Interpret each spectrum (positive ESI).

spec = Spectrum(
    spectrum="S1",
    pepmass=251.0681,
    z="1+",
    ms2=[(102.9943, 5), (105.0099, 5), (115.0307, 4), (121.0049, 2, "C3H6O3P+"), (131.0257, 9), (143.0260, 6), (159.0207, 16, "C6H8O3P+"), (161.0364, 19, "C6H10O3P+"), (173.0362, 5, "C7H10O3P+"), (177.0313, 34, "C6H10O4P+"), (191.0467, 2, "C7H12O4P+"), (232.9279, 4), (233.0578, 25, "C9H14O5P+"), (251.0682, 100, "precursor")]
)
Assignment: Tentatively TCEP, O=C(O)CCP(CCC(=O)O)CCC(=O)O (C9H15O6P, [M+H]+). Class: Carboxylic acids and derivatives. RT = 53 s.
Ranked candidates for C9H15O6P [M+H]+: TCEP, O=C(O)CCP(CCC(=O)O)CCC(=O)O 0.59 | C=C(CP(CCC(=O)O)CCC(=O)O)OO 0.05 | something else 0.36

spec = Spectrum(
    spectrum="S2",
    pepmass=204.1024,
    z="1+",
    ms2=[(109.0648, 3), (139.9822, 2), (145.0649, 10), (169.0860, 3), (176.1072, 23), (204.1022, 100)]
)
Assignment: Losses from the precursor: CO to 176.1072. Formula candidates: C12H14NO2+ 0.82. Under C12H14NO2+: peaks explained: 176.1072 C11H14NO+, 145.0649 C10H9O+, 109.0648 C7H9O+. RT = 139 s

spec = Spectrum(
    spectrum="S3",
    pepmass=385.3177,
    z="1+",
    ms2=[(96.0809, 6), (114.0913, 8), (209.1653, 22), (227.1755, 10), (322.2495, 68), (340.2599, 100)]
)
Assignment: Losses from the precursor: C2H7N to 340.2599. Formula candidates: C20H41N4O3+ 0.79. If right, neutral C20H40N4O3, [M+H]+. Under C20H41N4O3+: peaks explained: 340.2599 C18H34N3O3+, 322.2495 C18H32N3O2+, 227.1755 C12H23N2O2+, 209.1653 C12H21N2O+, 114.0913 C6H12NO+, 96.0809 C6H10N+. RT = 175 s

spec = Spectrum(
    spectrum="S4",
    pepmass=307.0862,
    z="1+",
    ms2=[(93.0336, 3, "C6H5O+"), (108.0448, 2, "C6H6NO+"), (120.0445, 5, "C7H6NO+ (*c1ccc(NC=O)cc1)"), (122.0713, 2, "C6H8N3+ (*Nc1nc(C)cc(C)n1)"), (123.0793, 6), (124.0871, 23, "C6H10N3+ (*Nc1nc(C)cc(C)n1)"), (136.0395, 7, "C7H6NO2+"), (138.0550, 2, "C7H8NO2+"), (148.0507, 5, "C7H6N3O+"), (184.0066, 18, "C7H6NO3S+ (*S(=O)(=O)c1ccc(NC=O)cc1)"), (204.0441, 30, "C6H10N3O3S+"), (241.1087, 13, "C13H13N4O+"), (307.0863, 100, "precursor")]
)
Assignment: [M+H]+ of C13H14N4O3S, probably Cc1cc(C)nc(NS(=O)(=O)c2ccc(NC=O)cc2)n1. Class: Benzene and substituted derivatives. RT = 181 s.
Ranked candidates for C13H14N4O3S [M+H]+: Cc1cc(C)nc(NS(=O)(=O)c2ccc(NC=O)cc2)n1 0.73 | something else 0.27

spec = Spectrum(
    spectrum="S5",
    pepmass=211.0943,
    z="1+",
    ms2=[(80.9483, 20), (84.0809, 3), (123.0416, 48), (151.0739, 10, "C7H12NaO2+"), (151.1127, 4), (153.0529, 16, "C6H10NaO3+"), (175.0156, 6), (211.0944, 100, "precursor")]
)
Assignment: C9H16NaO4+; most likely C9H16O4 as [M+Na]+. No structure assigned. RT = 181 s

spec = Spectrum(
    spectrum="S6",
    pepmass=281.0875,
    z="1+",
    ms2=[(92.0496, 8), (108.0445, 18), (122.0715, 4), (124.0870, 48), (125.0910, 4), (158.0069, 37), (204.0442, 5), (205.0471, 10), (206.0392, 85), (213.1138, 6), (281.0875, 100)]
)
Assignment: Low-mass fragments fit 124.0870 C6H10N3+, 108.0445 C6H6NO+, 92.0496 C6H6N+. RT = 194 s

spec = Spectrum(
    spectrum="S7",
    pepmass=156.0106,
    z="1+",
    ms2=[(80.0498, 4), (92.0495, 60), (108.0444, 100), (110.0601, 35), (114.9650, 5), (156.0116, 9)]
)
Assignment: Low-mass fragments fit 108.0444 C6H6NO+, 92.0495 C6H6N+. RT = 197 s

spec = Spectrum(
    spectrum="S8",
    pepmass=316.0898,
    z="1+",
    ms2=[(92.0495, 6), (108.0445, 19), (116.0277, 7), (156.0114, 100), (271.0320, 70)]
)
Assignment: Losses from the precursor: C2H7N to 271.0320. Low-mass fragments fit 108.0445 C6H6NO+, 92.0495 C6H6N+. RT = 198 s

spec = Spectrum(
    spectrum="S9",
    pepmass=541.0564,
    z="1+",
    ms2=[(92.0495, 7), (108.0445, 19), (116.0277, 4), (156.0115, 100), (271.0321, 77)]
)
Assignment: Possibly a dimer of the ion at 271.0321. Low-mass fragments fit 108.0445 C6H6NO+, 92.0495 C6H6N+. RT = 198 s

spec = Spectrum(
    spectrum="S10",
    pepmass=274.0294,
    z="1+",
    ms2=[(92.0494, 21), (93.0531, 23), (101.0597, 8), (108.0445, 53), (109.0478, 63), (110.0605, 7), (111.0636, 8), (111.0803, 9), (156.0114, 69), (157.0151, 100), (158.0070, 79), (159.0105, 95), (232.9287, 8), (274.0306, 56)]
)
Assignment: Low-mass fragments fit 108.0445 C6H6NO+, 92.0494 C6H6N+. RT = 198 s

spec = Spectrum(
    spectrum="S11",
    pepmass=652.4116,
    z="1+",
    ms2=[(87.0441, 12, "C4H7O2+"), (89.0598, 100, "C4H9O2+ (*CCOCCO)"), (113.9802, 4), (122.9957, 4), (131.0708, 6, "C6H11O3+"), (133.0859, 67, "C6H13O3+ (*CCOCCOCCO)"), (177.1115, 24, "C8H17O4+ (*CCOCCOCCOCCO)")]
)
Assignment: [M+NH4]+ of C28H58O15, probably HO-PEG14-OH, OCCOCCOCCOCCOCCOCCOCCOCCOCCOCCOCCOCCOCCOCCO. RT = 200 s.
Ranked candidates for C28H58O15 [M+NH4]+: HO-PEG14-OH, OCCOCCOCCOCCOCCOCCOCCOCCOCCOCCOCCOCCOCCOCCO 0.86 | something else 0.14

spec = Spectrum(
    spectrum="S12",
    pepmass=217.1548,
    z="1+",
    ms2=[(80.9481, 34), (85.0398, 44, "C3H5N2O+"), (87.0555, 25, "C3H7N2O+"), (90.9768, 9), (99.0805, 15, "C6H11O+"), (103.0501, 6, "C3H7N2O2+"), (107.0854, 11, "C8H11+"), (114.1275, 29, "C7H16N+"), (124.1120, 6, "C8H14N+"), (125.0962, 13, "C8H13O+"), (142.1227, 58, "C8H16NO+"), (157.1228, 16, "C9H17O2+"), (168.1019, 7, "C9H14NO2+"), (217.1549, 100, "precursor")]
)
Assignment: Ion formula probably C10H21N2O3+. RT = 209 s

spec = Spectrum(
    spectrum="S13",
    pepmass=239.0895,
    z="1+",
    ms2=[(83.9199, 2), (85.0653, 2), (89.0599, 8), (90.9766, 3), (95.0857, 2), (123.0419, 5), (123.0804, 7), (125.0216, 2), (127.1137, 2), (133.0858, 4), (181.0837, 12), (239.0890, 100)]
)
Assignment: Low-mass fragments fit 133.0858 C6H13O3+, 95.0857 C7H11+, 89.0599 C4H9O2+, 85.0653 C5H9O+. Commonly read as 133.0858 (polyethylene glycol unit), 89.0599 (polyethylene glycol unit), though other structures fit. Formula candidates: C10H16NaO5+ 0.10. RT = 213 s

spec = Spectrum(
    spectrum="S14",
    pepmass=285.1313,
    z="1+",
    ms2=[(80.9482, 18), (90.9764, 6), (123.0419, 24), (137.0577, 18), (155.0680, 9, "C6H12NaO3+"), (197.0788, 21, "C8H14NaO4+"), (211.0944, 8, "C9H16NaO4+"), (285.1315, 100, "precursor")]
)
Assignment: Ion formula probably C12H22NaO6+. RT = 214 s

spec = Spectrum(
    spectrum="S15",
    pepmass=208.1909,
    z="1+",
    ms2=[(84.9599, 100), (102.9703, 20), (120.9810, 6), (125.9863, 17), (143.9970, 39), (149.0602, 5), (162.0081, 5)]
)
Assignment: Ion formula probably C10H26NO3+. The call may need more than this one scan. Some main peaks are unassigned, so the spectrum may be mixed. RT = 219 s

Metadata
Mass spectrometer: Q Exactive
Preparation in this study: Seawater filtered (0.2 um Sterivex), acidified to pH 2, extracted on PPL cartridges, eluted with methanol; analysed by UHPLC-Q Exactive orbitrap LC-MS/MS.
Run type: pooled QC
Dataset: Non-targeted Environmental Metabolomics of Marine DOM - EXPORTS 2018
